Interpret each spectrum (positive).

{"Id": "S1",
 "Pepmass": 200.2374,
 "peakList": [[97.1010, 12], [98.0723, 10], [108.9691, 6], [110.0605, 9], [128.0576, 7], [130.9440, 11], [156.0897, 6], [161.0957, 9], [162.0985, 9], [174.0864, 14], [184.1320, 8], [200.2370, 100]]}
Ion formula probably C13H30N+. This scan alone may not settle the call. tR 525 s.

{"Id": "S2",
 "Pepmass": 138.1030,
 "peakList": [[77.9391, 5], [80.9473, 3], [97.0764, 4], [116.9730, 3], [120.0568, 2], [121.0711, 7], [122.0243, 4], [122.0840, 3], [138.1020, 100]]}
Ion formula C7H12N3+; adduct and structure open. This scan alone may not settle the call. tR 529 s.

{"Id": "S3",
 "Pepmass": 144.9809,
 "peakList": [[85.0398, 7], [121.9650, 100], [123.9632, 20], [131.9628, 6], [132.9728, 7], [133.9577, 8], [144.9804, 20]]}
Likely inorganic or metal-containing ion. tR 531 s.

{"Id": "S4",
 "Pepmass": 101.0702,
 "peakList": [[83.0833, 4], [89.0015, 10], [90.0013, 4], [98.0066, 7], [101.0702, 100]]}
Ion formula probably C4H9N2O+. This scan alone may not settle the call. tR 533 s.

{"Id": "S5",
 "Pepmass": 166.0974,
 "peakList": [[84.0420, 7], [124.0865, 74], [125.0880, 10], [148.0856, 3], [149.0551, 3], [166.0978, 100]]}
Assigned ions: 148.0856 C8H10N3+, 124.0865 C6H10N3+. Likely formula C8H11N3O ([M+H]+, ion C8H12N3O+). tR 535 s.
Chance of each structure for C8H11N3O [M+H]+: CC(=O)Nc1ccc(C)c(N)n1 (in silico): 8%; CC(=O)Nc1cc(C)cc(N)n1 (in silico): 4%; CC(=O)Nc1nc(N)ccc1C (in silico): 3%; other: 85%

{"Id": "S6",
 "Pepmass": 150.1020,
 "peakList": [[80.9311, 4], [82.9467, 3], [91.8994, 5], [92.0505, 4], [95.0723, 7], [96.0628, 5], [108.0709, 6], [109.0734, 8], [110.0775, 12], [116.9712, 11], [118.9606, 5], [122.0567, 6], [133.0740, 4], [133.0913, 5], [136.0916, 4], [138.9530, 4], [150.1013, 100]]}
Ion formula probably C8H12N3+. This scan alone may not settle the call. tR 538 s.

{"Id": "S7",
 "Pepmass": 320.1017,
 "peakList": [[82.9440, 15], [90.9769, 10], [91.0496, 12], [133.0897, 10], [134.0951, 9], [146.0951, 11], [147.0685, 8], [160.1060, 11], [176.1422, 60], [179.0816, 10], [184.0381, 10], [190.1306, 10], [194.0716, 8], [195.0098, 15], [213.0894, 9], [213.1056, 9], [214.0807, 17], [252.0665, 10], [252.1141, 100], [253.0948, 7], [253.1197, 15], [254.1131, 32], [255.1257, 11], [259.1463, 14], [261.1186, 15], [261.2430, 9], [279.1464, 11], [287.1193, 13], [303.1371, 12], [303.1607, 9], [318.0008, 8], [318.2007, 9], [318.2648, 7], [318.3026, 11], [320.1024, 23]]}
Likely formula C15H20ClNO3 ([M+Na]+, ion C15H20ClNNaO3+). This scan alone may not settle the call. tR 543 s.

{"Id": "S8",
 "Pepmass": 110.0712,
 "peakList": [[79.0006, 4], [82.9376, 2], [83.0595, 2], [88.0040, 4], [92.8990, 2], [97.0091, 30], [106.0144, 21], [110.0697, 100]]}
Likely formula C5H7N3 ([M+H]+, ion C5H8N3+). tR 546 s.

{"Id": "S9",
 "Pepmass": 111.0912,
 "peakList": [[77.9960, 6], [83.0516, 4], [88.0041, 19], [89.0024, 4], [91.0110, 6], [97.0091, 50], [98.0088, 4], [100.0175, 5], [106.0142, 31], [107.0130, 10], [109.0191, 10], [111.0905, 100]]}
Ion formula probably C6H11N2+. This scan alone may not settle the call. tR 547 s.

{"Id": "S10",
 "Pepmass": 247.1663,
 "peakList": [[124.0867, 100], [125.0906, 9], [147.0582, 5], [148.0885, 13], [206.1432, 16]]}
Ion formula probably C12H19N6+. This scan alone may not settle the call. tR 551 s.

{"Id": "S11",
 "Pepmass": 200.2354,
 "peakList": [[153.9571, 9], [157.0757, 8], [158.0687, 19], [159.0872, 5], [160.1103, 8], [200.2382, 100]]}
Ion formula probably C13H30N+. This scan alone may not settle the call. tR 559 s.

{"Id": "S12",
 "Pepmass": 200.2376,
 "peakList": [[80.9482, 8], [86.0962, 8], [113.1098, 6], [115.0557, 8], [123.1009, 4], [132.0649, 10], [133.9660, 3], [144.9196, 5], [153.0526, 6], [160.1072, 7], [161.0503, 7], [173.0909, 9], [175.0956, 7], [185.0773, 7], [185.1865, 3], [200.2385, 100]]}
Ion formula C13H30N+; adduct and structure open. This scan alone may not settle the call. tR 560 s.

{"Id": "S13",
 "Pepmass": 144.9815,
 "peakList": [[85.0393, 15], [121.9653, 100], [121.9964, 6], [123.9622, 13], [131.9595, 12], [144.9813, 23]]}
Likely inorganic or metal-containing ion. tR 566 s.

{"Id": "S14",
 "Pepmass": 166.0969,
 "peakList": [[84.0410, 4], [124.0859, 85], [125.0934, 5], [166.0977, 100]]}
Likely formula C8H11N3O ([M+H]+, ion C8H12N3O+). tR 567 s.
Chance of each structure for C8H11N3O [M+H]+: CC(=O)Nc1ccc(C)c(N)n1 (in silico): 8%; CC(=O)Nc1cc(C)cc(N)n1 (in silico): 4%; CC(=O)Nc1nc(N)ccc1C (in silico): 3%; other: 85%

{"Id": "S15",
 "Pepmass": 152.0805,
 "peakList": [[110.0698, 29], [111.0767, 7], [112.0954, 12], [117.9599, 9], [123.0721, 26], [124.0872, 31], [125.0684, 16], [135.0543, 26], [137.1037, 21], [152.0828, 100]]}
Ranked ion formulas (unconfirmed): C7H10N3O+ 0.82. Assuming C7H10N3O+: peaks explained: 135.0543 C7H7N2O+, 124.0872 C6H10N3+, 110.0698 C5H8N3+. Neutral losses: NH3 to 135.0543, HCN to 125.0684, C2H2O to 110.0698. tR 569 s.

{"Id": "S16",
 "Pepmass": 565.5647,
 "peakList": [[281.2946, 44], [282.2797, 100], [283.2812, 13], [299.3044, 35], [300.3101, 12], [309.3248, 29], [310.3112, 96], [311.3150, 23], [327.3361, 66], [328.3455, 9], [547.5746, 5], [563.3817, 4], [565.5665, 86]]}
Assigned ions: 327.3361 C20H43N2O+, 310.3112 C20H40NO+, 282.2797 C18H36NO+, 281.2946 C18H37N2+. [M+H]+ of C36H72N2O2; probably N-[2-(hexadecanoylamino)ethyl]octadecanamide, CCCCCCCCCCCCCCCCCC(=O)NCCNC(=O)CCCCCCCCCCCCCCC or a near isomer. tR 577 s.
Chance of each structure for C36H72N2O2 [M+H]+: N-[2-(hexadecanoylamino)ethyl]octadecanamide, CCCCCCCCCCCCCCCCCC(=O)NCCNC(=O)CCCCCCCCCCCCCCC: 72%; other: 28%

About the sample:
Acquired on: maXis 4G
Run type: blank
Dataset: AMG Bloom Attack
